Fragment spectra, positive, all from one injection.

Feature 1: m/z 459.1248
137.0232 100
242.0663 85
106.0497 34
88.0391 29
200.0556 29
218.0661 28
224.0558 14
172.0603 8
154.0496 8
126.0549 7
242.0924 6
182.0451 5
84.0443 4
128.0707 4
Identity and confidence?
Ranked ion formulas (unconfirmed): C18H23N2O12+ (score 0.86, explains 96%). Top candidate: [M+H]+ of C18H22N2O12. Assuming C18H23N2O12+: assigned ions: 242.0663 C10H12NO6+, 224.0558 C10H10NO5+, 218.0661 C8H12NO6+, 200.0556 C8H10NO5+, 182.0451 C8H8NO4+, 172.0603 C7H10NO4+, 154.0496 C7H8NO3+, 137.0232 C7H5O3+, 128.0707 C6H10NO2+, 126.0549 C6H8NO2+, 106.0497 C3H8NO3+, 88.0391 C3H6NO2+, 84.0443 C4H6NO+. Observed at 2.2 min.

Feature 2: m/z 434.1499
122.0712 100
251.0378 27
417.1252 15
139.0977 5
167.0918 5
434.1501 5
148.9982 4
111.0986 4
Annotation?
By mass alone: 139.0977 C6H11N4+, 122.0712 C6H8N3+. Ranked ion formulas (unconfirmed): C19H24N5O5S+ (score 0.46, explains 71%). Observed at 2.1 min.

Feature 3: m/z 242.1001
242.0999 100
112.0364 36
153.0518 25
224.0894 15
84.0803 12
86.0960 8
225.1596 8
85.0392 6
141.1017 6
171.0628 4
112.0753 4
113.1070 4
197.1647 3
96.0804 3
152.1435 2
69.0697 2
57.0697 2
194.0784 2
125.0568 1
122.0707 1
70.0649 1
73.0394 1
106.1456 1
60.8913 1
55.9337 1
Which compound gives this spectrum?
Likely pantothenic acid, CC(C)(CO)C(O)C(=O)NCCC(=O)O (C9H17NO5, [M+Na]+). (p = 0.76). Observed at 2.0 min.
Possible structures for C9H17NO5 [M+Na]+ (probability): 0.76 pantothenic acid, CC(C)(CO)C(O)C(=O)NCCC(=O)O; 0.06 3-[(2,4-dihydroxy-4-methylpentanoyl)amino]propanoic acid, CC(C)(O)CC(O)C(=O)NCCC(=O)O; 0.05 CC(C)(CO)C(O)C(=O)OCCC(N)=O; 0.13 something else
Assigned peaks: 57.0697 = C4H9+ (C5H8NNaO5 lost); 69.0697 = C5H9+ (C4H8NNaO5 lost); 84.0803 = C5H10N+ (C4H7NaO5 lost); 86.0960 = C5H12N+ (C4H5NaO5 lost); 96.0804 = C6H10N+ (C3H7NaO5 lost); 112.0364 = C3H7NNaO2+ (C6H10O3 lost); 112.0753 = C6H10NO+ (C3H7NaO4 lost); 153.0518 = C6H10NaO3+ (C3H7NO2 lost); 171.0628 = C6H12NaO4+ (C3H5NO lost); 194.0784 = C8H13NNaO3+ (CH4O2 lost); 224.0894 = C9H15NNaO4+ (H2O lost); 242.0999 = C9H17NNaO5+ (precursor)

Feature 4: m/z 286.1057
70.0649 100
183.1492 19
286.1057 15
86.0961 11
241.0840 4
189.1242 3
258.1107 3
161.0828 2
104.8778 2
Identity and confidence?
Best ion formula, uncertain: C11H21KNO5+. Another ion of the same compound would help confirm this. (p = 0.53). Observed at 1.8 min.
Assigned peaks: 70.0649 = C4H8N+; 86.0961 = C5H12N+; 241.0840 = C10H18KO4+ (CH3NO lost); 286.1057 = C11H21KNO5+ (precursor)

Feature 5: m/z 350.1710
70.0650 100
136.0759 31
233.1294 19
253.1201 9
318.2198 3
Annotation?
Tentatively Pro-Tyr-Ala, CC(NC(=O)C(Cc1ccc(O)cc1)NC(=O)C1CCCN1)C(=O)O or a related isomer (C17H23N3O5, [M+H]+). (p = 0.67). Observed at 1.8 min.
Possible structures for C17H23N3O5 [M+H]+ (probability): 0.67 Pro-Tyr-Ala, CC(NC(=O)C(Cc1ccc(O)cc1)NC(=O)C1CCCN1)C(=O)O; 0.33 something else
Assigned peaks: 70.0650 = C4H8N+; 136.0759 = C8H10NO+

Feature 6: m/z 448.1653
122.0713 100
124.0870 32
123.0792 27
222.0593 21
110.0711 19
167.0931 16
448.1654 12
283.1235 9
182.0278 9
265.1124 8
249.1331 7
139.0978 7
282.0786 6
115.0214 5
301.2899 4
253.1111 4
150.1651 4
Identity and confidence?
By mass alone: 167.0931 C7H11N4O+, 139.0978 C6H11N4+, 124.0870 C6H10N3+, 122.0713 C6H8N3+, 110.0711 C5H8N3+. Often a marker: 110.0711 (histidine immonium); isomers are possible. Observed at 2.1 min.

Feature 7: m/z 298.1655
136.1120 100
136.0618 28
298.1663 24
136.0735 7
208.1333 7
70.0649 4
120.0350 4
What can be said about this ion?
Neutral losses: C6H10O5 to 136.1120. By mass alone: 136.1120 C9H14N+, 136.0618 C5H6N5+. Often a marker: 136.0618 (protonated adenine); isomers are possible. Ranked ion formulas (unconfirmed): C15H24NO5+ (score 0.37, explains 60%). Observed at 2.2 min.

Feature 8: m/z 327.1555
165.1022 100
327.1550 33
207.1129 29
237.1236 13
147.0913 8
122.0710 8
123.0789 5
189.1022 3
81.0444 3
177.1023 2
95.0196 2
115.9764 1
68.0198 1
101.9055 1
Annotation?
C15H23N2O6+; most likely C15H22N2O6 as [M+H]+. No structure assigned. (p = 0.73). Observed at 1.9 min.
Assigned peaks: 147.0913 = C9H11N2+ (C6H12O6 lost); 165.1022 = C9H13N2O+ (C6H10O5 lost); 207.1129 = C11H15N2O2+ (C4H8O4 lost); 237.1236 = C12H17N2O3+ (C3H6O3 lost); 327.1550 = C15H23N2O6+ (precursor)

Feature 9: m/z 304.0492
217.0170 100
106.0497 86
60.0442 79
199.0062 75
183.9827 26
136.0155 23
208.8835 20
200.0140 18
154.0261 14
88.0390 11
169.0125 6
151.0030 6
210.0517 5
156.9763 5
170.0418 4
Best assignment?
Ranked ion formulas (unconfirmed): C11H14NO7S+ (score 0.88, explains 91%). Top candidate: [M+H]+ of C11H13NO7S. Assuming C11H14NO7S+: peaks explained: 217.0170 C8H9O5S+, 199.0062 C8H7O4S+, 169.0125 C7H5O5+, 106.0497 C3H8NO3+, 88.0390 C3H6NO2+, 60.0442 C2H6NO+. Observed at 2.1 min.

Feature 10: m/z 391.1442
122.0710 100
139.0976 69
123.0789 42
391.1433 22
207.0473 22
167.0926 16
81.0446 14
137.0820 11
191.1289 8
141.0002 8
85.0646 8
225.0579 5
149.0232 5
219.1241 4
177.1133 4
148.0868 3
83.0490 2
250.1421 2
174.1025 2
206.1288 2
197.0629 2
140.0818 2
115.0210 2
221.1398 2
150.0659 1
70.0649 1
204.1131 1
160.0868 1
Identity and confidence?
Ranked ion formulas (unconfirmed): C18H23N4O4S+ (score 0.67, explains 100%). Top candidate: [M+H]+ of C18H22N4O4S. Assuming C18H23N4O4S+: fragment formulas: 225.0579 C11H13O3S+, 219.1241 C11H15N4O+, 207.0473 C11H11O2S+, 191.1289 C10H15N4+, 167.0926 C7H11N4O+, 149.0232 C8H5O3+, 141.0002 C6H5O2S+, 139.0976 C6H11N4+, 137.0820 C6H9N4+, 122.0710 C6H8N3+, 85.0646 C5H9O+, 81.0446 C4H5N2+. Observed at 1.8 min.

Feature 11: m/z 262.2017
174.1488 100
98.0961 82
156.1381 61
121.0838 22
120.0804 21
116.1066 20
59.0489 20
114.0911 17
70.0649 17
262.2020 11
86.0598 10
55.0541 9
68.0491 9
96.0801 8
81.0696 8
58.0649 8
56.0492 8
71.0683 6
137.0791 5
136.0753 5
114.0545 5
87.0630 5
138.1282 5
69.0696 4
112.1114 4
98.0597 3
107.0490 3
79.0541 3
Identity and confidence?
C13H28NO4+; most likely C13H27NO4 as [M+H]+. No structure assigned. (p = 0.88). Observed at 1.8 min.
Assigned peaks: 55.0541 = C4H7+; 56.0492 = C3H6N+; 58.0649 = C3H8N+; 59.0489 = C3H7O+; 68.0491 = C4H6N+ (C9H22O4 lost); 69.0696 = C5H9+ (C8H19NO4 lost); 70.0649 = C4H8N+ (C9H20O4 lost); 81.0696 = C6H9+ (C7H19NO4 lost); 86.0598 = C4H8NO+ (C9H20O3 lost); 96.0801 = C6H10N+ (C7H18O4 lost); 98.0961 = C6H12N+ (C7H16O4 lost); 114.0545 = C5H8NO2+ (C8H20O2 lost); 114.0911 = C6H12NO+ (C7H16O3 lost); 116.1066 = C6H14NO+ (C7H14O3 lost); 120.0804 = C8H10N+ (C5H18O4 lost); 136.0753 = C8H10NO+ (C5H18O3 lost); 138.1282 = C9H16N+ (C4H12O4 lost); 156.1381 = C9H18NO+ (C4H10O3 lost); 174.1488 = C9H20NO2+ (C4H8O2 lost); 262.2020 = C13H28NO4+ (precursor)

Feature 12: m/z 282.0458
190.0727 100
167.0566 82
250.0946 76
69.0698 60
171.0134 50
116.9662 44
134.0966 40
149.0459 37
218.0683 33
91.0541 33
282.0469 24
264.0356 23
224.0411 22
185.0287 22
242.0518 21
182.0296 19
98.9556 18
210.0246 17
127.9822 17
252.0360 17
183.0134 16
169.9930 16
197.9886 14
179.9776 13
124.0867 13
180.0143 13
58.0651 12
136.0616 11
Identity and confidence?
Neutral losses: H2O to 264.0356. By mass alone: 167.0566 C6H7N4O2+, 149.0459 C6H5N4O+, 136.0616 C5H6N5+, 69.0698 C5H9+, 58.0651 C3H8N+. Observed at 1.9 min.

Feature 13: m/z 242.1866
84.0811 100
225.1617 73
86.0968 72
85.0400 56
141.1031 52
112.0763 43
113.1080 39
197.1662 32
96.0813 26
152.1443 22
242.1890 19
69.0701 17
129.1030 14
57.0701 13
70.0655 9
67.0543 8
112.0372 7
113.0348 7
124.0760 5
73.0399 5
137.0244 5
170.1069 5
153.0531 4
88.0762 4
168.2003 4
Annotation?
C12H24N3O2+; most likely C12H23N3O2 as [M+H]+. No structure assigned. (p = 0.73). Observed at 2.0 min.
Possible structures for C12H23N3O2 [M+H]+ (probability): 0.34 3-(4-aminobutyl)-6-(2-methylpropyl)piperazine-2,5-dione, CC(C)CC1NC(=O)C(CCCCN)NC1=O; 0.12 3-(4-aminobutyl)-6-[(2S)-butan-2-yl]piperazine-2,5-dione, CCC(C)C1NC(=O)C(CCCCN)NC1=O (in silico); 0.54 something else
Assigned peaks: 57.0701 = C4H9+ (C8H15N3O2 lost); 67.0543 = C5H7+ (C7H17N3O2 lost); 69.0701 = C5H9+ (C7H15N3O2 lost); 70.0655 = C4H8N+ (C8H16N2O2 lost); 73.0399 = C2H5N2O+ (C10H19NO lost); 84.0811 = C5H10N+ (C7H14N2O2 lost); 85.0400 = C3H5N2O+ (C9H19NO lost); 86.0968 = C5H12N+ (C7H12N2O2 lost); 88.0762 = C4H10NO+ (C8H14N2O lost); 96.0813 = C6H10N+ (C6H14N2O2 lost); 112.0763 = C6H10NO+ (C6H14N2O lost); 113.0348 = C4H5N2O2+ (C8H19N lost); 113.1080 = C6H13N2+ (C6H11NO2 lost); 124.0760 = C7H10NO+ (C5H14N2O lost); 129.1030 = C6H13N2O+ (C6H11NO lost)

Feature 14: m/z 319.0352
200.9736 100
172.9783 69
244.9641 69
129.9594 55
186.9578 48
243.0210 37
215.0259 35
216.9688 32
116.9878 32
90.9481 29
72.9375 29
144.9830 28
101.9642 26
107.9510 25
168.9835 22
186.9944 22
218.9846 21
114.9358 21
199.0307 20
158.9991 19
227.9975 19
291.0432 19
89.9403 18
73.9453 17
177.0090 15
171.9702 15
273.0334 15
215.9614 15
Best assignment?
Reads as inorganic or metal-containing ion. (p = 0.80). Observed at 1.9 min.

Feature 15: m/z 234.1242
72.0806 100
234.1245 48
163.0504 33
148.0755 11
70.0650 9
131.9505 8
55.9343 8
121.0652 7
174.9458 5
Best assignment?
Best ion formula, uncertain: C12H16N3O2+. (p = 0.83). Observed at 1.8 min.
Assigned peaks: 70.0650 = C4H8N+ (C8H8N2O2 lost); 72.0806 = C4H10N+ (C8H6N2O2 lost); 121.0652 = C8H9O+ (C4H7N3O lost); 148.0755 = C9H10NO+ (C3H6N2O lost); 163.0504 = C8H7N2O2+ (C4H9N lost); 234.1245 = C12H16N3O2+ (precursor)

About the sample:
Species: Escherichia coli
Acquired on: Orbitrap ID-X
This injection: extract: butanol; method: Orbitrap ID-X LC-MS/MS
Data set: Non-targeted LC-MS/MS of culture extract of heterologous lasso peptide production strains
